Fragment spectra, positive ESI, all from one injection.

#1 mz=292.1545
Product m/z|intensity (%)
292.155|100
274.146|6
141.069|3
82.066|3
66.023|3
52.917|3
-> Tentative composition C16H22NO4+. RT 74 s.

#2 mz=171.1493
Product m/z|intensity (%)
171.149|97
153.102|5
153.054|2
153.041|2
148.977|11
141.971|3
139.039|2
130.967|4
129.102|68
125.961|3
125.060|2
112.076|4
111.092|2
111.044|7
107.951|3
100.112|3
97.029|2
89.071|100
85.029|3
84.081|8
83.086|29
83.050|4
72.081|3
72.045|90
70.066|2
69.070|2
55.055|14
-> C9H19N2O+; most likely C9H18N2O as [M+H]+. No structure assigned. Estimated probability 0.87. RT 74 s.
Candidates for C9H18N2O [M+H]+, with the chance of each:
- 3-Cyclohexyl-1,1-dimethylurea, CN(C)C(=O)NC1CCCCC1 (14%)
- none of these (86%)

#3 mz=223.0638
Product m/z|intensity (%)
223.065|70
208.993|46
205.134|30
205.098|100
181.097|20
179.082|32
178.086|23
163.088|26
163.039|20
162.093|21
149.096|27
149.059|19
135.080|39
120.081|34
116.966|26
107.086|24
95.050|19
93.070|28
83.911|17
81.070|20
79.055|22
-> Low-mass fragments fit 135.080 C9H11O+, 120.081 C8H10N+, 93.070 C7H9+. Often a marker: 120.081 (phenylalanine immonium); isomers are possible. RT 74 s.

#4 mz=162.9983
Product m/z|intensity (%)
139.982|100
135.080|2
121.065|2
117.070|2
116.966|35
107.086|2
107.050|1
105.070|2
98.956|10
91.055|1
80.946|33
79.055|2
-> Reads as inorganic or metal-containing ion. Estimated probability 0.80. RT 75 s.

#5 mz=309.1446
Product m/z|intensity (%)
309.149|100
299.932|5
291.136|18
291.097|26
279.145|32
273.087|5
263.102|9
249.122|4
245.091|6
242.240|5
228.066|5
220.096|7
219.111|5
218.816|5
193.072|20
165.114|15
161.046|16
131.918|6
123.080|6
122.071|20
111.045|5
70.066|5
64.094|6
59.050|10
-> Precursor loses C2H6O to 263.102. Low-mass fragments fit 165.114 C8H13N4+, 122.071 C6H8N3+, 111.045 C6H7O2+. RT 76 s.

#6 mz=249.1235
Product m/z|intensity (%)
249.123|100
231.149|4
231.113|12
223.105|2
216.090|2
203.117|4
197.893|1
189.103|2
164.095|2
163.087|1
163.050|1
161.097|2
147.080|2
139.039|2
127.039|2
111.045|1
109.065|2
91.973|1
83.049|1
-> Tentative composition C13H17N2O3+. Estimated probability 0.77. RT 76 s.

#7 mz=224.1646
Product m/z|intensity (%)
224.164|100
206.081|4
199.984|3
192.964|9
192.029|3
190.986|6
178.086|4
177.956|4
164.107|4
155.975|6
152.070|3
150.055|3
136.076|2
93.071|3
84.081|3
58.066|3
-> C13H22NO2+; most likely C13H21NO2 as [M+H]+. No structure assigned. RT 76 s.

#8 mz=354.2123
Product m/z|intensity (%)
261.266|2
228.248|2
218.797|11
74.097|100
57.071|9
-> Tentative formulas, best first: C15H32NO8+ 0.35. Low-mass fragments fit 74.097 C4H12N+. RT 77 s.

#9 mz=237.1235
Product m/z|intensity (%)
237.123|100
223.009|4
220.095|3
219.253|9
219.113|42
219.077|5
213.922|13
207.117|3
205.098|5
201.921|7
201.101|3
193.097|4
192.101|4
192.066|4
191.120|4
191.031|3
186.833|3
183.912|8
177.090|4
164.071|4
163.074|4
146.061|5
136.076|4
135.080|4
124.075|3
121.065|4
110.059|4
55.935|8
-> C12H17N2O3+; most likely C12H16N2O3 as [M+H]+. No structure assigned. Estimated probability 0.71. RT 77 s.
Candidates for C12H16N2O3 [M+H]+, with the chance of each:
- Cyclobarbital, CCC1(C2=CCCCC2)C(=O)NC(=O)NC1=O (48%)
- none of these (52%)

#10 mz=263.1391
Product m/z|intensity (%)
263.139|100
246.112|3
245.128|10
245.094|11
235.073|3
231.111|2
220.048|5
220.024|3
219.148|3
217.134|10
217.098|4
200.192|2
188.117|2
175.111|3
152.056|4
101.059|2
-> Tentative composition C14H19N2O3+. RT 79 s.

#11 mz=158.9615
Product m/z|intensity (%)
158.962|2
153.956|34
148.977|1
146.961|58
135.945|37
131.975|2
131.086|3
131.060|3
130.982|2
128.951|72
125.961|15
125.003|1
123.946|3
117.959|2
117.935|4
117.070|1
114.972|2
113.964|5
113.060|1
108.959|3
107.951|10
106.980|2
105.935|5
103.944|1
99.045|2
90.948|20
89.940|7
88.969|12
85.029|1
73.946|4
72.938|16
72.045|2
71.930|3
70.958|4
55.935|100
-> Reads as inorganic or metal-containing ion. Estimated probability 0.80. RT 79 s.

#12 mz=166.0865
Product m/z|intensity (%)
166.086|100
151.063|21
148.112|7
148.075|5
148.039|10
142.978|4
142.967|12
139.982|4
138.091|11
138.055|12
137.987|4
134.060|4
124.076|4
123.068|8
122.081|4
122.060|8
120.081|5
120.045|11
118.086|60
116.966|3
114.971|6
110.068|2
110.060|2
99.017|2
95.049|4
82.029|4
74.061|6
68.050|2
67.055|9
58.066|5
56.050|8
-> Composition C9H12NO2+; not identified further. RT 80 s.

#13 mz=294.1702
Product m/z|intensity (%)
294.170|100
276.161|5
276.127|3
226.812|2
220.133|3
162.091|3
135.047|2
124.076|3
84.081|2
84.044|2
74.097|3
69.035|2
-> Tentative composition C16H24NO4+. RT 80 s.

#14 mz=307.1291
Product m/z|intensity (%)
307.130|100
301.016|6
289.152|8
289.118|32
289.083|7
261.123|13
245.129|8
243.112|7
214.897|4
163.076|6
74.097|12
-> C15H19N2O5+; most likely C15H18N2O5 as [M+H]+. No structure assigned. Estimated probability 0.71. RT 80 s.

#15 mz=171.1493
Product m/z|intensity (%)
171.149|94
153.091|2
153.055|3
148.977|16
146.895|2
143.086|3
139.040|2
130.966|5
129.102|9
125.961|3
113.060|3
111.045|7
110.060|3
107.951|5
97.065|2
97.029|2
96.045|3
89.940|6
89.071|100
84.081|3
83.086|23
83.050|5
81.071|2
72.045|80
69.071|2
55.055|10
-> C9H19N2O+; most likely C9H18N2O as [M+H]+. No structure assigned. Estimated probability 0.88. RT 80 s.
Candidates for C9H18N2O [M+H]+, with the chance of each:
- 3-Cyclohexyl-1,1-dimethylurea, CN(C)C(=O)NC1CCCCC1 (14%)
- none of these (86%)

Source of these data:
Source given for the study: environmental samples
Instrument: Q Exactive HF
Preparation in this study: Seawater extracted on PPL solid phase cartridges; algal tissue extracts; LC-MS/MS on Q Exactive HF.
Extract: PPL solid phase extraction
Material: seawater dissolved organic matter
Water position: Benthos
Setting: kelp forest site 1
Data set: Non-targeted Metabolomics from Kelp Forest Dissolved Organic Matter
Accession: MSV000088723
